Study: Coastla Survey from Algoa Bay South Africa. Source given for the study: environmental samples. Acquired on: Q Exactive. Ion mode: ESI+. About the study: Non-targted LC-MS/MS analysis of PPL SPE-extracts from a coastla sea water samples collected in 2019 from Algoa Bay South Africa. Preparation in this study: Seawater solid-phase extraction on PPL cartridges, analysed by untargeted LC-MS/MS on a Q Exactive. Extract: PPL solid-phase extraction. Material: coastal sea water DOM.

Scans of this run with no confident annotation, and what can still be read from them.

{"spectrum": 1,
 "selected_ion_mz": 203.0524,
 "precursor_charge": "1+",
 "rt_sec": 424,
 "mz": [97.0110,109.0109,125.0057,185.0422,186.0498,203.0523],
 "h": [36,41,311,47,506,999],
 "label": ["C5H5S+ (C7H6O lost)","C6H5S+ (C6H6O lost)","C6H5OS+ (C6H6 lost)","C12H9S+ (H2O lost)","C12H10S+•","precursor"]}
Result: Tentatively Diphenylsulfoxide, [O-][S+](c1ccccc1)c1ccccc1 (C12H10OS, [M+H]+).
Candidates for C12H10OS [M+H]+, with the chance of each: Diphenylsulfoxide, [O-][S+](c1ccccc1)c1ccccc1, p=0.65; none of these, p=0.35

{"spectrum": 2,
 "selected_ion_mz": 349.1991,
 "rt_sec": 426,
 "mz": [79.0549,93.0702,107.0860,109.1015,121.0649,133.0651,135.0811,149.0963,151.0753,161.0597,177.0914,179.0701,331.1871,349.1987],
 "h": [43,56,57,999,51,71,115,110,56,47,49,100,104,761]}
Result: By mass alone: 149.0963 C10H13O+, 135.0811 C9H11O+, 121.0649 C8H9O+, 109.1015 C8H13+, 107.0860 C8H11+, 93.0702 C7H9+.

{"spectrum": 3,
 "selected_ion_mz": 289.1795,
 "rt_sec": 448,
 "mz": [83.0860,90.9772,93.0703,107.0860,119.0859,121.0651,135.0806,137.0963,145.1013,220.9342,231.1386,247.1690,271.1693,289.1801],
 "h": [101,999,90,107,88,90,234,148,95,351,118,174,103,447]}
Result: C18H25O3+; most likely C18H24O3 as [M+H]+. No structure assigned.

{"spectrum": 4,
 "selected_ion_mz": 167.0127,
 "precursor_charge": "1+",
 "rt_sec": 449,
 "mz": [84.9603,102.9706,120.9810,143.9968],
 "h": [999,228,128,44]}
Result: Likely inorganic or metal-containing ion.

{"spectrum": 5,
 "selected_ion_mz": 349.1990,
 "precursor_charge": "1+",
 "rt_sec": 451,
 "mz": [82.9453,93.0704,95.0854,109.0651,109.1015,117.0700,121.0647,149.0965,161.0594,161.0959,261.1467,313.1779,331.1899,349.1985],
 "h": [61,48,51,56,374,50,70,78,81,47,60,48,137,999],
 "label": ["","C7H9+","C7H11+","C7H9O+","C8H13+","C9H9+","C8H9O+","C10H13O+","C10H9O2+ (C8H21NaO3 lost)","C11H13O+ (C7H17NaO4 lost)","C14H22NaO3+ (C4H8O2 lost)","","","precursor"]}
Result: Tentative composition C18H30NaO5+. This scan alone may not settle the call.

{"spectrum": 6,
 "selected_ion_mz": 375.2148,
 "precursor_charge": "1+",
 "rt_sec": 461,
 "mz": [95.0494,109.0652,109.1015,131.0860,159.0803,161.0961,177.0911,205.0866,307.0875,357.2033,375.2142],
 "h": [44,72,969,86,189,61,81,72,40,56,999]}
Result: Ranked ion formulas (unconfirmed): C20H32NaO5+ (score 0.11, explains 84%). By mass alone: 159.0803 C11H11O+, 131.0860 C10H11+, 109.1015 C8H13+, 109.0652 C7H9O+.

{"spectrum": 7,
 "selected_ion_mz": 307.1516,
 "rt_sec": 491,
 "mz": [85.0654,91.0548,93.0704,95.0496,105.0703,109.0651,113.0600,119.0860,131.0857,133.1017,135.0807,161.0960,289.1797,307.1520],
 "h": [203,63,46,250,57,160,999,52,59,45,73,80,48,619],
 "label": ["C5H9O+","C7H7+","C7H9+","C6H7O+","C8H9+","C7H9O+ (C8H15NaO4 lost)","C6H9O2+ (C9H15NaO3 lost)","C9H11+ (C6H13NaO5 lost)","C10H11+ (C5H13NaO5 lost)","C10H13+ (C5H11NaO5 lost)","C9H11O+ (C6H13NaO4 lost)","C11H13O+ (C4H11NaO4 lost)","","precursor"]}
Result: C15H24NaO5+; most likely C15H24O5 as [M+Na]+. No structure assigned. Another ion of the same compound would help confirm this.

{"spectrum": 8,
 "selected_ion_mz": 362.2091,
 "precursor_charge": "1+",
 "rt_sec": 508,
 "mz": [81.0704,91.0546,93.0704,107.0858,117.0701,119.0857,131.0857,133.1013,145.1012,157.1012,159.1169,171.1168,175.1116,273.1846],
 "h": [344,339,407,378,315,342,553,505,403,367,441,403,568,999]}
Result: By mass alone: 171.1168 C13H15+, 159.1169 C12H15+, 157.1012 C12H13+, 145.1012 C11H13+, 133.1013 C10H13+, 131.0857 C10H11+, 119.0857 C9H11+, 117.0701 C9H9+, 107.0858 C8H11+, 93.0704 C7H9+, 91.0546 C7H7+, 81.0704 C6H9+.
